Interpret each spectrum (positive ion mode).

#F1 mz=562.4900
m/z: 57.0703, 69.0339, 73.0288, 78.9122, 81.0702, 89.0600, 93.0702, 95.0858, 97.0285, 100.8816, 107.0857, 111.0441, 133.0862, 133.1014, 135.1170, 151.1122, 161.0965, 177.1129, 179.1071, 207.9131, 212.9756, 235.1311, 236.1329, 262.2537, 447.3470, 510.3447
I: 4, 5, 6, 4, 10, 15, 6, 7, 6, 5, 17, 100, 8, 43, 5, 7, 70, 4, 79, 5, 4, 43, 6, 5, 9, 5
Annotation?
Small ions: 151.1122 C10H15O+, 111.0441 C6H7O2+, 107.0857 C8H11+, 97.0285 C5H5O2+, 95.0858 C7H11+, 93.0702 C7H9+, 89.0600 C4H9O2+, 81.0702 C6H9+, 73.0288 C3H5O2+. No confident formula. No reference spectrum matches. Eluted at 7.4 min.

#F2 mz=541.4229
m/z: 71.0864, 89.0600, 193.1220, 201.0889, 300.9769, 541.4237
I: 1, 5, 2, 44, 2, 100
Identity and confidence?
Small ions: 89.0600 C4H9O2+. Tentative formulas, best first: C33H58NaO4+, score 0.08. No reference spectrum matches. Eluted at 7.4 min.

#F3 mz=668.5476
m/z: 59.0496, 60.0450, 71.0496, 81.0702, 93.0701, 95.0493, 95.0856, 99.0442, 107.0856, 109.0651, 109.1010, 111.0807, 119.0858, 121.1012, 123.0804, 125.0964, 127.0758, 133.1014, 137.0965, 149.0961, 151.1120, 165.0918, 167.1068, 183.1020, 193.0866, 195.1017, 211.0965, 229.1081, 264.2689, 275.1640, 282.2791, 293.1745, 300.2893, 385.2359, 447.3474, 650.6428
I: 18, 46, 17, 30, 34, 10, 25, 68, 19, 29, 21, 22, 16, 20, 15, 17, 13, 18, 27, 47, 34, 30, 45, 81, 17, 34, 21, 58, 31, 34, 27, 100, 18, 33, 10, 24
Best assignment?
Tentative formulas, best first: C39H74NO7+, score 0.60. If right, neutral C39H73NO7, [M+H]+. If C39H74NO7+: peaks explained: 300.2893 C18H38NO2+, 293.1745 C17H25O4+, 282.2791 C18H36NO+, 275.1640 C17H23O3+, 264.2689 C18H34N+, 229.1081 C11H17O5+, 211.0965 C11H15O4+, 195.1017 C11H15O3+, 193.0866 C11H13O3+, 183.1020 C10H15O3+, 167.1068 C10H15O2+, 165.0918 C10H13O2+, 151.1120 C10H15O+, 149.0961 C10H13O+, 137.0965 C9H13O+, 127.0758 C7H11O2+, 119.0858 C9H11+, 111.0807 C7H11O+, 109.1010 C8H13+, 109.0651 C7H9O+, 107.0856 C8H11+, 99.0442 C5H7O2+, 95.0856 C7H11+, 95.0493 C6H7O+, 93.0701 C7H9+, 81.0702 C6H9+, 71.0496 C4H7O+, 60.0450 C2H6NO+, 59.0496 C3H7O+. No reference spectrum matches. Eluted at 7.4 min.

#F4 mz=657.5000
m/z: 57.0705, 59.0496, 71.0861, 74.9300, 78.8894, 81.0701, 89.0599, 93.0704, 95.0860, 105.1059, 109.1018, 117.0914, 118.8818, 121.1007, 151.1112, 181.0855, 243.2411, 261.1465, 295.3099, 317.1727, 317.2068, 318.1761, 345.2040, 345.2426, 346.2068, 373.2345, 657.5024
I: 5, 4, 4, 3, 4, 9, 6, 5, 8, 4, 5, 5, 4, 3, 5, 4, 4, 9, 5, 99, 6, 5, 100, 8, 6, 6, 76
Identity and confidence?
Small ions: 109.1018 C8H13+, 95.0860 C7H11+, 89.0599 C4H9O2+, 81.0701 C6H9+, 57.0705 C4H9+. No confident formula. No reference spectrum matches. Eluted at 7.4 min.

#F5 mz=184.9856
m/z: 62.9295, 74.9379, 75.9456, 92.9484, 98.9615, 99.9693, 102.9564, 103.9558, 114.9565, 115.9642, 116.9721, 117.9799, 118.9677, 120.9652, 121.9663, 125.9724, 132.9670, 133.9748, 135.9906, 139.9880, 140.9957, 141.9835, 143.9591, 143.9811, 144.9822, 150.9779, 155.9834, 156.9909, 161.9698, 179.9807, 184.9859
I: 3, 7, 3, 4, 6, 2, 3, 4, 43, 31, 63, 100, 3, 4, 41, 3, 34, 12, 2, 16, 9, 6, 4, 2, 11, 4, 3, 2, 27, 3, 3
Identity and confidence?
Likely inorganic or metal-containing ion. Eluted at 7.4 min.

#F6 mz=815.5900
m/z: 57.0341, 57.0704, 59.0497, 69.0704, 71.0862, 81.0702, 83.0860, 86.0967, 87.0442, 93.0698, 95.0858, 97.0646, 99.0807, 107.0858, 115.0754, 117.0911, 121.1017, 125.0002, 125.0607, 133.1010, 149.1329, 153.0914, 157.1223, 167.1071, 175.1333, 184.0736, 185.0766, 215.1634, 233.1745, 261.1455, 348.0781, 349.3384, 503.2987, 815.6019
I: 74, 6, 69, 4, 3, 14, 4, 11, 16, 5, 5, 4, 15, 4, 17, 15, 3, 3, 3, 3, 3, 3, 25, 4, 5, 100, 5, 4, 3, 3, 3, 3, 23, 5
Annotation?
Small ions: 117.0911 C6H13O2+, 115.0754 C6H11O2+, 99.0807 C6H11O+, 87.0442 C4H7O2+, 86.0967 C5H12N+, 81.0702 C6H9+, 59.0497 C3H7O+, 57.0704 C4H9+, 57.0341 C3H5O+. No confident formula. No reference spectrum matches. Eluted at 7.4 min.

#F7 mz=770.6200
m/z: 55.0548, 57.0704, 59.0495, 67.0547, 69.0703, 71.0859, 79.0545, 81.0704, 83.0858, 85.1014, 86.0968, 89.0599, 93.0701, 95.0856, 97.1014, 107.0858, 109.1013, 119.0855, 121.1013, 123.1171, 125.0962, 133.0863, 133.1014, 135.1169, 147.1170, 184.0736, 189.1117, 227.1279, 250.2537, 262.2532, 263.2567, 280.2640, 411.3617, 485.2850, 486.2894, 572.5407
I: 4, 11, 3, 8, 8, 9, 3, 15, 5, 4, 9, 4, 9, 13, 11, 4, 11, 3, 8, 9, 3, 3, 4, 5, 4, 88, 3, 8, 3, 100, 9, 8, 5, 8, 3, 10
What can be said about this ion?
Small ions: 123.1171 C9H15+, 109.1013 C8H13+, 97.1014 C7H13+, 95.0856 C7H11+, 93.0701 C7H9+, 86.0968 C5H12N+, 81.0704 C6H9+, 71.0859 C5H11+, 69.0703 C5H9+, 67.0547 C5H7+, 57.0704 C4H9+. No confident formula. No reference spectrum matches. Eluted at 7.4 min.

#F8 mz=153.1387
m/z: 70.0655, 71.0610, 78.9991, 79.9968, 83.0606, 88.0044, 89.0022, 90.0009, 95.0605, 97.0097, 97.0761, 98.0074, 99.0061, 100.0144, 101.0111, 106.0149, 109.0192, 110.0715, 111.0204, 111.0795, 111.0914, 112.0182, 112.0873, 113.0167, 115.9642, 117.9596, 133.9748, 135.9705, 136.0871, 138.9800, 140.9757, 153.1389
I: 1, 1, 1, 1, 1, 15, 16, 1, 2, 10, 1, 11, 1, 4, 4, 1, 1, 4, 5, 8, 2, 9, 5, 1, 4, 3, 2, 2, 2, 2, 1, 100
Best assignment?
Composition C9H17N2+; not identified further. A better scan would help confirm this. Eluted at 7.4 min.

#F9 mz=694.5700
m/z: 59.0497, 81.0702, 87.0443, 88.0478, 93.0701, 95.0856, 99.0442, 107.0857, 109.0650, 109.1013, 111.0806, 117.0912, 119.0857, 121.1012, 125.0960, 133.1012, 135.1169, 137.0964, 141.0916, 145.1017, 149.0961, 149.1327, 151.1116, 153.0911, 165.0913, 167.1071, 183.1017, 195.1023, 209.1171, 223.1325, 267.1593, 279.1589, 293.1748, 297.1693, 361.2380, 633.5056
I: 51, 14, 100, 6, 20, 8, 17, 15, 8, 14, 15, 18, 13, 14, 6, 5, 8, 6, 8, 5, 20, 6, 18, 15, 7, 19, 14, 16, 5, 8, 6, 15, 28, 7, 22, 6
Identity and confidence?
Small ions: 149.1327 C11H17+, 149.0961 C10H13O+, 145.1017 C11H13+, 141.0916 C8H13O2+, 137.0964 C9H13O+, 135.1169 C10H15+, 119.0857 C9H11+, 117.0912 C6H13O2+, 111.0806 C7H11O+, 109.1013 C8H13+, 109.0650 C7H9O+, 107.0857 C8H11+, 99.0442 C5H7O2+, 95.0856 C7H11+, 93.0701 C7H9+, 87.0443 C4H7O2+, 81.0702 C6H9+, 59.0497 C3H7O+. No confident formula. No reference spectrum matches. Eluted at 7.4 min.

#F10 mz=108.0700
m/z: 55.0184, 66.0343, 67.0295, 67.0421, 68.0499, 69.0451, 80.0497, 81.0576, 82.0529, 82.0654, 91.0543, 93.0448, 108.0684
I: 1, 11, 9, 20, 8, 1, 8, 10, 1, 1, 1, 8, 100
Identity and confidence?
Small ions: 93.0448 C5H5N2+, 80.0497 C5H6N+, 68.0499 C4H6N+, 67.0295 C3H3N2+, 66.0343 C4H4N+. No confident formula. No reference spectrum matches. Eluted at 7.4 min.

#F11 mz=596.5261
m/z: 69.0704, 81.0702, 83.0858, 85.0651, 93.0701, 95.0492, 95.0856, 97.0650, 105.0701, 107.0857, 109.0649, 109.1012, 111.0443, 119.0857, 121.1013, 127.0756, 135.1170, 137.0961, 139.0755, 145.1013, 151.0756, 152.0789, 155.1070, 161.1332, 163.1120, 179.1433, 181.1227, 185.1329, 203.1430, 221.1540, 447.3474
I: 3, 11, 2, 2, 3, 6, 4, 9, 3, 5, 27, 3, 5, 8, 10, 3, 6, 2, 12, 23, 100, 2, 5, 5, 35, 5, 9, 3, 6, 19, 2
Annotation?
Best ion formula, uncertain: C36H70NO5+. A better scan would help confirm this. Eluted at 7.4 min.
Peaks:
  m/z 81.0702 C6H9+
  m/z 95.0492 C6H7O+
  m/z 95.0856 C7H11+
  m/z 97.0650 C6H9O+
  m/z 107.0857 C8H11+
  m/z 109.0649 C7H9O+
  m/z 111.0443 C6H7O2+
  m/z 119.0857 C9H11+
  m/z 135.1170 C10H15+
  m/z 139.0755 C8H11O2+
  m/z 145.1013 C11H13+
  m/z 151.0756 C9H11O2+
  m/z 155.1070 C9H15O2+
  m/z 161.1332 C12H17+
  m/z 163.1120 C11H15O+
  m/z 179.1433 C12H19O+
  m/z 181.1227 C11H17O2+
  m/z 203.1430 C14H19O+
  m/z 221.1540 C14H21O2+

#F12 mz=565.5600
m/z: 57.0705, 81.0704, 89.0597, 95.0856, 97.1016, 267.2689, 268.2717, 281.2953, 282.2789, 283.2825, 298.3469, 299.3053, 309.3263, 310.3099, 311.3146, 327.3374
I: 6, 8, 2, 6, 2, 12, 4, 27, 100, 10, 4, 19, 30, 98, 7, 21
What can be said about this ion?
Small ions: 95.0856 C7H11+, 81.0704 C6H9+, 57.0705 C4H9+. No confident formula. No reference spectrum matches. Eluted at 7.4 min.

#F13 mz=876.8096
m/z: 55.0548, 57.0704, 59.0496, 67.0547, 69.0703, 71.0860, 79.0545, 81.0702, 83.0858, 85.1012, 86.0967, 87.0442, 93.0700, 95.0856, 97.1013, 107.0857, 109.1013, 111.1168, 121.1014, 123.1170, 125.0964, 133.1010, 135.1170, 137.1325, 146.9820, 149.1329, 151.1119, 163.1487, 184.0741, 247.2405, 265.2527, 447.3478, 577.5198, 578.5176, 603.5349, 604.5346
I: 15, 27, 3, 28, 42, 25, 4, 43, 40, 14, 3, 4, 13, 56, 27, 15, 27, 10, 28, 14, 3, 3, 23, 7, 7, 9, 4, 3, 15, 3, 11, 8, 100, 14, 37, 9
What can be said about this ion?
Small ions: 149.1329 C11H17+, 137.1325 C10H17+, 135.1170 C10H15+, 123.1170 C9H15+, 111.1168 C8H15+, 109.1013 C8H13+, 107.0857 C8H11+, 97.1013 C7H13+, 95.0856 C7H11+, 93.0700 C7H9+, 85.1012 C6H13+, 83.0858 C6H11+, 81.0702 C6H9+, 71.0860 C5H11+, 69.0703 C5H9+, 67.0547 C5H7+, 57.0704 C4H9+, 55.0548 C4H7+. No confident formula. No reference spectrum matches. Eluted at 7.5 min.

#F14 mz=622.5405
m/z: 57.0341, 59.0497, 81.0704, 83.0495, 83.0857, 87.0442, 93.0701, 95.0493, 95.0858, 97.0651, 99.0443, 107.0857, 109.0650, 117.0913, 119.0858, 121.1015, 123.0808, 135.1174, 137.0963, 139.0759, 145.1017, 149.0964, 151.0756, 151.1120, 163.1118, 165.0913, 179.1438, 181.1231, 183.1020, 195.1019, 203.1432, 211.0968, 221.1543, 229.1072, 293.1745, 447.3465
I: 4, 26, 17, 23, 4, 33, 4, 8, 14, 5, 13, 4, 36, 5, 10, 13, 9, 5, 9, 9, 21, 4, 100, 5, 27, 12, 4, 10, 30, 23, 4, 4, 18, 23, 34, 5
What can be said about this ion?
Best ion formula, uncertain: C38H72NO5+. Eluted at 7.5 min.
Peaks:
  m/z 59.0497 C3H7O+
  m/z 81.0704 C6H9+
  m/z 83.0495 C5H7O+
  m/z 83.0857 C6H11+
  m/z 87.0442 C4H7O2+
  m/z 93.0701 C7H9+
  m/z 95.0493 C6H7O+
  m/z 95.0858 C7H11+
  m/z 97.0651 C6H9O+
  m/z 99.0443 C5H7O2+
  m/z 107.0857 C8H11+
  m/z 109.0650 C7H9O+
  m/z 117.0913 C6H13O2+
  m/z 119.0858 C9H11+
  m/z 135.1174 C10H15+
  m/z 137.0963 C9H13O+
  m/z 139.0759 C8H11O2+
  m/z 145.1017 C11H13+
  m/z 149.0964 C10H13O+
  m/z 151.0756 C9H11O2+
  m/z 151.1120 C10H15O+
  m/z 163.1118 C11H15O+
  m/z 165.0913 C10H13O2+
  m/z 179.1438 C12H19O+
  m/z 181.1231 C11H17O2+
  m/z 183.1020 C10H15O3+
  m/z 195.1019 C11H15O3+
  m/z 203.1432 C14H19O+
  m/z 211.0968 C11H15O4+
  m/z 221.1543 C14H21O2+
  m/z 229.1072 C11H17O5+
  m/z 293.1745 C17H25O4+

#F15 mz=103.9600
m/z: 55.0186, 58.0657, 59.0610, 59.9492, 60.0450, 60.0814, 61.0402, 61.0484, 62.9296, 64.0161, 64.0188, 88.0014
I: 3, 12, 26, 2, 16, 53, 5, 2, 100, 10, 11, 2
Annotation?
No confident formula. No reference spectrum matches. Eluted at 7.5 min.

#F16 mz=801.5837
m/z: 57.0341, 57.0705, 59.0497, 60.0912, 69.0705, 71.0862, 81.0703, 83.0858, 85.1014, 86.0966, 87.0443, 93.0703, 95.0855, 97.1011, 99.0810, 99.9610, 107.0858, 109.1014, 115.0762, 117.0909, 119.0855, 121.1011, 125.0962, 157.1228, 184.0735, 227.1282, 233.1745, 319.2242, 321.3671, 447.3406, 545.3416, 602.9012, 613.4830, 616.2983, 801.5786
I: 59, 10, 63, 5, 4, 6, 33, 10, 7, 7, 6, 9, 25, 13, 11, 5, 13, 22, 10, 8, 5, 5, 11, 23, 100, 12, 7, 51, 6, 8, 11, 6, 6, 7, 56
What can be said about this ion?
Small ions: 157.1228 C9H17O2+, 115.0762 C6H11O2+, 109.1014 C8H13+, 107.0858 C8H11+, 99.0810 C6H11O+, 97.1011 C7H13+, 95.0855 C7H11+, 93.0703 C7H9+, 87.0443 C4H7O2+, 86.0966 C5H12N+, 85.1014 C6H13+, 83.0858 C6H11+, 81.0703 C6H9+, 71.0862 C5H11+, 59.0497 C3H7O+, 57.0705 C4H9+, 57.0341 C3H5O+. No confident formula. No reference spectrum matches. Eluted at 7.5 min.

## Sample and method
Organism or sample type: Homo sapiens
Instrument: Q Exactive
Clinical group: healthy
Extract: ethanol-water (9:1)
Method: C18 positive ESI, Q Exactive
Material: nasal cavity
Data set: Amerindians UrbanizationGradient
Repository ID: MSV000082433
